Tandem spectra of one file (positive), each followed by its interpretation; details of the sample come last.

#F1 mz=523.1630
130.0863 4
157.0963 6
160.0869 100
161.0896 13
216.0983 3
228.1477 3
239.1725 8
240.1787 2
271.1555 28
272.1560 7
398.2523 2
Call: Formula: undetermined. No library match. Observed at 388 s.

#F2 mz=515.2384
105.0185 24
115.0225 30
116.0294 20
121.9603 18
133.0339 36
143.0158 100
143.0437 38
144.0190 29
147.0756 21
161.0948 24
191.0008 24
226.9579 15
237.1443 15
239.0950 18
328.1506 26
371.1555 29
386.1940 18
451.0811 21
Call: Losses from the precursor: C5H7NO3 to 386.1940. Fragments with one fitting formula: 147.0756 C5H11N2O3+, 143.0437 C5H7N2O3+. Formula: undetermined. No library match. Observed at 411 s.

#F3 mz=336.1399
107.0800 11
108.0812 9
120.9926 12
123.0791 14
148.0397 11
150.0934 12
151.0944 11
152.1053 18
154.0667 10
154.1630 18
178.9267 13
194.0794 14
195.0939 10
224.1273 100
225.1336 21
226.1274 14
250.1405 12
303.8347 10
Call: Losses from the precursor: C3H2O3 to 250.1405. Fragments with one fitting formula: 107.0800 C3H11N2O2+. Formula: undetermined. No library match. Observed at 425 s.

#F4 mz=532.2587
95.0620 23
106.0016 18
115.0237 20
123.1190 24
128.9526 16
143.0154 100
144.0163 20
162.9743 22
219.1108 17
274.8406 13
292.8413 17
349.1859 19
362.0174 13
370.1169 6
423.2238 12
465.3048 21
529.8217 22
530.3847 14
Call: Fragments with one fitting formula: 123.1190 C9H15+, 95.0620 C5H7N2+. Formula: undetermined. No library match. Observed at 434 s.

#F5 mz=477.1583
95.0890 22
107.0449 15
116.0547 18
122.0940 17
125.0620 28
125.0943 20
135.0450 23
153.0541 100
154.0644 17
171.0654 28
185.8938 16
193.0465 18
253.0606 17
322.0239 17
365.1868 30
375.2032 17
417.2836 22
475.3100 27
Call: Losses from the precursor: C12H20O10 to 153.0541. Fragments with one fitting formula: 125.0620 C7H9O2+. Formula: undetermined. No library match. Observed at 480 s.

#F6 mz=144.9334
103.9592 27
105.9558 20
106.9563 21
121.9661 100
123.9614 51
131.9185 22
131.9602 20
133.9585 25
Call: Reads as inorganic or metal-containing ion. Observed at 482 s.

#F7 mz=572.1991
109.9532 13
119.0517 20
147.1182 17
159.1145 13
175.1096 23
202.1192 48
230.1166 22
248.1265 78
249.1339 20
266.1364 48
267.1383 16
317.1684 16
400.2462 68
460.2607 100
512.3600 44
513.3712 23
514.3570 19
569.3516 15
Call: Tentative composition C25H34NO14+. A better scan would help confirm this. Observed at 489 s.
Fragment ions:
  249.1339: C11H21O6+
  230.1166: C14H16NO2+
  147.1182: C11H15+

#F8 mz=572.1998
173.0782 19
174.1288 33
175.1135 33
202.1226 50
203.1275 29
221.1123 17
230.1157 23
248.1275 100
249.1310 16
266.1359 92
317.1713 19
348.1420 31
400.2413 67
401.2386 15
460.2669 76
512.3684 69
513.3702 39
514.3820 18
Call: Tentative composition C25H34NO14+. A better scan would help confirm this. Observed at 490 s.
Fragment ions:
  248.1275: C14H18NO3+
  203.1275: C10H19O4+
  202.1226: C13H16NO+
  175.1135: C12H15O+
  174.1288: C12H16N+

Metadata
Mass spectrometer: maXis
Run details: method: Bruker maXis qTOF, positive ESI, C18 reversed phase LC-MS/MS; material: natural product library compound MLS001075745; run type: standard
Data set: NIH Natural Products Library
Accession: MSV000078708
